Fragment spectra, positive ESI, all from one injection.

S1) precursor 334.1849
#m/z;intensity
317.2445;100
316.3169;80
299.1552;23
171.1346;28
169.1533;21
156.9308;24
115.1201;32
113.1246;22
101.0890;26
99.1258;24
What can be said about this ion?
Composition C15H28NO7+; not identified further. This scan alone may not settle the call. Elutes at 10.0 min.

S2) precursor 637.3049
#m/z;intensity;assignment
637.3046;100;C33H51O8P2+ (precursor)
581.2415;2;C29H43O8P2+ loss of C4H8
525.1798;1;C25H35O8P2+
469.1174;1;C21H27O8P2+
449.1486;2;C19H31O8P2+
394.0893;1;
393.0860;12;C15H23O8P2+
363.1720;1;C20H28O4P+
337.0233;3;C11H15O8P2+
147.1169;1;C11H15+
Which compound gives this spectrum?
Best ion formula, uncertain: C33H51O8P2+. This scan alone may not settle the call. Elutes at 9.6 min.
Structure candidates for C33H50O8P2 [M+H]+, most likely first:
- CC(C)(C)c1ccc(OP2(=O)OCC3(CO2)COP(=O)(Oc2ccc(C(C)(C)C)cc2C(C)(C)C)OC3)c(C(C)(C)C)c1 (34%)
- not listed (66%)

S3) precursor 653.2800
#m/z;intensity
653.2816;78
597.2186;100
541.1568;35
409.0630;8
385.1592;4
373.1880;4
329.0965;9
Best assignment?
Mass differences fit C4H8 to 597.2186. Tentative formulas, best first: C29H49O14S+, score 0.12. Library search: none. Elutes at 9.8 min.

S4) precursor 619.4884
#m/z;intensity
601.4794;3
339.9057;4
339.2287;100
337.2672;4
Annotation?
Best ion formula, uncertain: C36H68NaO6+. Elutes at 9.6 min.

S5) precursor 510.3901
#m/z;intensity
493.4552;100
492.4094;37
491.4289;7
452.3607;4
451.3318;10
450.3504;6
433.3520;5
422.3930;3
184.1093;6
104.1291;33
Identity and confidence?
Best ion formula, uncertain: C26H57NO6P+. Elutes at 10.1 min.

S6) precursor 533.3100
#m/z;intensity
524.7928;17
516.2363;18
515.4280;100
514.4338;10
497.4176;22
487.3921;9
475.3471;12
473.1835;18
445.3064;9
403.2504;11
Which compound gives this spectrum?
Best ion formula, uncertain: C30H45O8+. This scan alone may not settle the call. Elutes at 9.9 min.

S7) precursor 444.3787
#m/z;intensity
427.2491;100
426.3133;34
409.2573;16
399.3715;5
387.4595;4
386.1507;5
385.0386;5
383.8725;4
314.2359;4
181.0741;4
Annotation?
Reads as siloxane background ion. This scan alone may not settle the call. Elutes at 10.0 min.

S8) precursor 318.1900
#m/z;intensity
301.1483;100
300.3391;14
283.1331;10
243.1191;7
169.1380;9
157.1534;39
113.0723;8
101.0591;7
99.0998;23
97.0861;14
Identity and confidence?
Composition C15H28NO6+; not identified further. This scan alone may not settle the call. Some main peaks are unassigned, so the spectrum may be mixed. Elutes at 10.1 min.

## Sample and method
Sample origin: Homo sapiens
Instrument: LTQ Velos ETD
Study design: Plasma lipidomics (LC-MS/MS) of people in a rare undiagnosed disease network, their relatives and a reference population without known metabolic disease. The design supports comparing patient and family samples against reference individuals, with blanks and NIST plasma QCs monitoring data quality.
Method: LC-MS/MS lipidomics positive mode
Material: blood plasma
Clinical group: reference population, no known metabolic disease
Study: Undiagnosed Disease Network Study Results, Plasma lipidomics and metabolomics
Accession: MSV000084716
